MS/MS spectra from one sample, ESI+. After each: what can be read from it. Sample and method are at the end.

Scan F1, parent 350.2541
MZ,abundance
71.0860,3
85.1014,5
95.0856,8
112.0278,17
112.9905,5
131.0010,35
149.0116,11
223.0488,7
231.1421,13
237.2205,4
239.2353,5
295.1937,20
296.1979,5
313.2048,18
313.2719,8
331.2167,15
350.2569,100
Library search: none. No formula scored well. By mass alone: 95.0856 C7H11+, 85.1014 C6H13+, 71.0860 C5H11+. RT = 14.6 min

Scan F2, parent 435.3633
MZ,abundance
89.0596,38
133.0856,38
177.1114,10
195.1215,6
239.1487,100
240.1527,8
Tentatively CCCCCCCCCCCCCCOCCOCCOCCOCCOCCO or a related isomer (C24H50O6, [M+H]+). Likely class: Organooxygen compounds. Confidence 0.52. RT = 14.7 min.
Ranked candidates for C24H50O6 [M+H]+: CCCCCCCCCCCCCCOCCOCCOCCOCCOCCO: 0.52; other: 0.48
Peaks: 195.1215 = C8H19O5+; 239.1487 = C10H23O6+

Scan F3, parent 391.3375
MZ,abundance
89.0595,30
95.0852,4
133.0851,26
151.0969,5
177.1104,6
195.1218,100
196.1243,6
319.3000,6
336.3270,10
Tentatively 2-[2-[2-(2-tetradecoxyethoxy)ethoxy]ethoxy]ethanol, CCCCCCCCCCCCCCOCCOCCOCCOCCO or a related isomer (C22H46O5, [M+H]+). Likely class: Organooxygen compounds. Confidence 0.58. RT = 14.7 min.
Ranked candidates for C22H46O5 [M+H]+: 2-[2-[2-(2-tetradecoxyethoxy)ethoxy]ethoxy]ethanol, CCCCCCCCCCCCCCOCCOCCOCCOCCO: 0.58; other: 0.42
Peaks: 95.0852 = C7H11+; 151.0969 = C6H15O4+; 195.1218 = C8H19O5+; 319.3000 = C22H39O+ (loss of H8O4)

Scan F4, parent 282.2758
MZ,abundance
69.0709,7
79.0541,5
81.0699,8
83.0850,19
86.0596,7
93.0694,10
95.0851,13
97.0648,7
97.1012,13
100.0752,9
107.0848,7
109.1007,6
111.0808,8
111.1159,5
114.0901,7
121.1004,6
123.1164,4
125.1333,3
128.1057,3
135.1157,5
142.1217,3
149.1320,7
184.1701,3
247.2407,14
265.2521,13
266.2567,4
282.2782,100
Likely formula C18H35NO ([M+H]+, ion C18H36NO+). Likely class: Fatty Acyls. Confidence 0.77. RT = 14.8 min.
Peaks: 69.0709 = C5H9+; 79.0541 = C6H7+; 81.0699 = C6H9+; 83.0850 = C6H11+; 86.0596 = C4H8NO+; 93.0694 = C7H9+; 95.0851 = C7H11+; 97.0648 = C6H9O+; 97.1012 = C7H13+; 100.0752 = C5H10NO+; 107.0848 = C8H11+; 109.1007 = C8H13+; 111.0808 = C7H11O+; 111.1159 = C8H15+; 114.0901 = C6H12NO+; 121.1004 = C9H13+; 123.1164 = C9H15+; 125.1333 = C9H17+; 128.1057 = C7H14NO+; 135.1157 = C10H15+; 142.1217 = C8H16NO+; 149.1320 = C11H17+; 184.1701 = C11H22NO+ (loss of C7H14); 247.2407 = C18H31+ (loss of H2O + NH3); 265.2521 = C18H33O+ (loss of NH3); 282.2782 = C18H36NO+ precursor

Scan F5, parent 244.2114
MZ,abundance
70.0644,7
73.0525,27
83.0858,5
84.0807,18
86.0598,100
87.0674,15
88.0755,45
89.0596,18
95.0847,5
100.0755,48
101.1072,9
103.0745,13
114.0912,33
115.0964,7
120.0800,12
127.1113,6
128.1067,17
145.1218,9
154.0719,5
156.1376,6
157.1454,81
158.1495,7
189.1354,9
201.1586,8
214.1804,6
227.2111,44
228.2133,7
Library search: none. No formula scored well. By mass alone: 101.1072 C5H13N2+, 84.0807 C5H10N+, 83.0858 C6H11+. RT = 15.0 min

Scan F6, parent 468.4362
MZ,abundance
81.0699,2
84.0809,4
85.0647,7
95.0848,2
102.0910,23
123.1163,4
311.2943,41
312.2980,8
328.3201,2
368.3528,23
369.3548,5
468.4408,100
Tentatively CCCCCCCCCCCCCCCCCC(=O)OCCN1C(C)(C)CC(O)CC1(C)C or a related isomer (C29H57NO3, [M+H]+). Likely class: Fatty Acyls. Confidence 0.60. RT = 15.0 min.
Ranked candidates for C29H57NO3 [M+H]+: CCCCCCCCCCCCCCCCCC(=O)OCCN1C(C)(C)CC(O)CC1(C)C: 0.60; other: 0.40
Peaks: 81.0699 = C6H9+; 84.0809 = C5H10N+; 85.0647 = C5H9O+; 95.0848 = C7H11+; 102.0910 = C5H12NO+; 123.1163 = C9H15+; 311.2943 = C20H39O2+; 328.3201 = C20H42NO2+; 368.3528 = C23H46NO2+; 468.4408 = C29H58NO3+ precursor

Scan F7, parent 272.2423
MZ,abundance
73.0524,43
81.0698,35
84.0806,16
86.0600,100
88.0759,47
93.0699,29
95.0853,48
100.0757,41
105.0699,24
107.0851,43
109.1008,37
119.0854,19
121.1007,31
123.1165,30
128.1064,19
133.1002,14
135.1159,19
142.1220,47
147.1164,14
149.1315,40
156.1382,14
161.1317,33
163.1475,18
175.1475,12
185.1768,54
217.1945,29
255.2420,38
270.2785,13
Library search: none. No formula scored well. By mass alone: 84.0806 C5H10N+. RT = 15.1 min

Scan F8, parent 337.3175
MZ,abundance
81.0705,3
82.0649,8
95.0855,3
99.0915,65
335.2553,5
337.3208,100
Tentative composition C21H41N2O+. Confidence 0.68. RT = 15.2 min.
Peaks: 81.0705 = C6H9+; 82.0649 = C5H8N+; 95.0855 = C7H11+; 99.0915 = C5H11N2+; 337.3208 = C21H41N2O+ precursor

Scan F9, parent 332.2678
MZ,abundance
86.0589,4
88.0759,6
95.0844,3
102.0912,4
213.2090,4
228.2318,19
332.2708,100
Likely formula C19H38ClNO ([M+H]+, ion C19H39ClNO+). This scan alone may not settle the call. Confidence 0.73. RT = 15.4 min.
Peaks: 86.0589 = C4H8NO+; 88.0759 = C4H10NO+; 95.0844 = C7H11+; 102.0912 = C5H12NO+; 228.2318 = C14H30NO+; 332.2708 = C19H39ClNO+ precursor

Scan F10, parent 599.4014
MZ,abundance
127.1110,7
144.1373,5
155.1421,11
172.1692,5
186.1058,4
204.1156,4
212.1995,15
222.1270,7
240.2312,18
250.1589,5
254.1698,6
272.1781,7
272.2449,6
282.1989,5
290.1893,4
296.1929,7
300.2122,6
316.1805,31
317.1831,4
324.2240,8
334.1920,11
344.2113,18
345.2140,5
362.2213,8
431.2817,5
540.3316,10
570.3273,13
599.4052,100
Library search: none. No formula scored well. Precursor loses C3H9N to 540.3316. RT = 15.6 min

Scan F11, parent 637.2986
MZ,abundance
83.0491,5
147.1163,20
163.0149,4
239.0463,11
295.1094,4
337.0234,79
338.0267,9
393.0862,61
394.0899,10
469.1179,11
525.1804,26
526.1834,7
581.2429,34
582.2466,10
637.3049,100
Tentative composition C33H51O8P2+. Confidence 0.58. RT = 15.7 min.
Peaks: 83.0491 = C5H7O+; 147.1163 = C11H15+; 163.0149 = C5H8O4P+; 393.0862 = C15H23O8P2+; 469.1179 = C21H27O8P2+; 525.1804 = C25H35O8P2+; 581.2429 = C29H43O8P2+ (loss of C4H8); 637.3049 = C33H51O8P2+ precursor

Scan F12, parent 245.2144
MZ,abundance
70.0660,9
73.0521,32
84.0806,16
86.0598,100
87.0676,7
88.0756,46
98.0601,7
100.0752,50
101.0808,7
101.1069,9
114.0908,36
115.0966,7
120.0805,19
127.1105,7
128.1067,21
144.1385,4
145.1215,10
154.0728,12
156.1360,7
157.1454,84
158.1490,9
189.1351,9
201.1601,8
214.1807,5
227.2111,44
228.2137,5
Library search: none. No formula scored well. RT = 15.8 min

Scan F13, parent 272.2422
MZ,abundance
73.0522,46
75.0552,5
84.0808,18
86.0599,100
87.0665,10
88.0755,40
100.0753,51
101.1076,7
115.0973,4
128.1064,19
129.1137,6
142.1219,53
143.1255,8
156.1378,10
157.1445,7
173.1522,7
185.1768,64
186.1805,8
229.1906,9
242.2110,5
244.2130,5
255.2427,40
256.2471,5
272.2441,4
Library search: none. No formula scored well. By mass alone: 84.0808 C5H10N+, 75.0552 C2H7N2O+. RT = 15.9 min

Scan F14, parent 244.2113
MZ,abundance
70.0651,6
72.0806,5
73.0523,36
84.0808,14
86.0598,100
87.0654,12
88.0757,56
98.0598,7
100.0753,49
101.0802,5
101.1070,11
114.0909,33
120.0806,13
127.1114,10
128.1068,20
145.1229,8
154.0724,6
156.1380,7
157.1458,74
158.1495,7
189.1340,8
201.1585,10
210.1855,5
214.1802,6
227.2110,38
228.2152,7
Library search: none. No formula scored well. By mass alone: 101.1070 C5H13N2+, 84.0808 C5H10N+, 72.0806 C4H10N+, 70.0651 C4H8N+. RT = 15.9 min

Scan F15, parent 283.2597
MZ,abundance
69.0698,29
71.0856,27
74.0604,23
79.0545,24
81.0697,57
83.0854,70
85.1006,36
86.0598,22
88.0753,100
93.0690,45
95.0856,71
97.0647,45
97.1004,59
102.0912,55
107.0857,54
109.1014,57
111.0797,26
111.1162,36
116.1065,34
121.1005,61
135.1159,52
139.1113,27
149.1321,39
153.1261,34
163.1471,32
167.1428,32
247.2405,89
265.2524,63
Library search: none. No formula scored well. By mass alone: 83.0854 C6H11+, 81.0697 C6H9+, 79.0545 C6H7+, 74.0604 C3H8NO+, 71.0856 C5H11+, 69.0698 C5H9+. RT = 16.1 min

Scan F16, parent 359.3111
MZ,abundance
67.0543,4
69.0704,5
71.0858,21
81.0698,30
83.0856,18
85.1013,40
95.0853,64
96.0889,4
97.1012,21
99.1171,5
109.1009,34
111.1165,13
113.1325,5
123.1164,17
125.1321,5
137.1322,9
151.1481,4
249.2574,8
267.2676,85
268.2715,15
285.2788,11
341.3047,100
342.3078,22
Probably MG 18:0, C21H42O4, as [M+H]+. Confidence 0.72. RT = 16.2 min.
Peaks: 67.0543 = C5H7+; 69.0704 = C5H9+; 71.0858 = C5H11+; 81.0698 = C6H9+; 83.0856 = C6H11+; 85.1013 = C6H13+; 95.0853 = C7H11+; 97.1012 = C7H13+; 99.1171 = C7H15+; 109.1009 = C8H13+; 111.1165 = C8H15+; 113.1325 = C8H17+; 123.1164 = C9H15+; 125.1321 = C9H17+; 137.1322 = C10H17+; 151.1481 = C11H19+; 249.2574 = C18H33+; 267.2676 = C18H35O+ (loss of C3H8O3); 285.2788 = C18H37O2+ (loss of C3H6O2); 341.3047 = C21H41O3+ (loss of H2O)

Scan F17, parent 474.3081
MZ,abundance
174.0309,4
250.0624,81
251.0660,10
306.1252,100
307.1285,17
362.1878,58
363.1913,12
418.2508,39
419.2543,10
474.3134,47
Tentative composition C28H45NO3P+. Likely class: Benzene and substituted derivatives. Confidence 0.72. RT = 16.3 min.
Ranked candidates for C28H44NO3P [M+H]+: CC(C)(C)c1ccc(OP(N)(=O)Oc2ccc(C(C)(C)C)cc2C(C)(C)C)c(C(C)(C)C)c1 (in silico): 0.18; other: 0.82
Peaks: 174.0309 = C6H9NO3P+; 250.0624 = C12H13NO3P+; 306.1252 = C16H21NO3P+; 362.1878 = C20H29NO3P+; 418.2508 = C24H37NO3P+ (loss of C4H8); 474.3134 = C28H45NO3P+ precursor

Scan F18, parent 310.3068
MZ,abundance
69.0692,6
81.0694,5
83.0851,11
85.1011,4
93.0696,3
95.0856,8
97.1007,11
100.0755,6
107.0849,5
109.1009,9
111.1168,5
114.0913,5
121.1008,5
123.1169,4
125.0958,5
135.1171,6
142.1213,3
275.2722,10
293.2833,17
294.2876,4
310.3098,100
Likely formula C20H39NO ([M+H]+, ion C20H40NO+). Confidence 0.83. RT = 16.3 min.
Peaks: 69.0692 = C5H9+; 81.0694 = C6H9+; 83.0851 = C6H11+; 85.1011 = C6H13+; 93.0696 = C7H9+; 95.0856 = C7H11+; 97.1007 = C7H13+; 100.0755 = C5H10NO+; 107.0849 = C8H11+; 109.1009 = C8H13+; 111.1168 = C8H15+; 114.0913 = C6H12NO+; 121.1008 = C9H13+; 123.1169 = C9H15+; 125.0958 = C8H13O+; 135.1171 = C10H15+; 142.1213 = C8H16NO+; 275.2722 = C20H35+ (loss of H2O + NH3); 293.2833 = C20H37O+ (loss of NH3); 310.3098 = C20H40NO+ precursor

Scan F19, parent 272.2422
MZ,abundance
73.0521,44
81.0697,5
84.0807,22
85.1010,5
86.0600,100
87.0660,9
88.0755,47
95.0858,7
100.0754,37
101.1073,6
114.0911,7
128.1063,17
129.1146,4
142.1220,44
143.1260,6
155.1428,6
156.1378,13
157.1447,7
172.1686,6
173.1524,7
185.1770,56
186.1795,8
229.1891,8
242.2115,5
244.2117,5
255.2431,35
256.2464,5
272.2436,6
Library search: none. No formula scored well. By mass alone: 101.1073 C5H13N2+, 84.0807 C5H10N+. RT = 16.4 min

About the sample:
Species: Burkholderia
Acquired on: impact
Preparation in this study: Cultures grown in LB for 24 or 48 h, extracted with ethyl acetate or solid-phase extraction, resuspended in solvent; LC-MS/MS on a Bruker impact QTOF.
Medium: LB
Strain: Burkholderia cenocepacia K56-2
Extract: ethyl acetate
Time: 48 h
Title: Burkholderia trimethoprim LB
Accession: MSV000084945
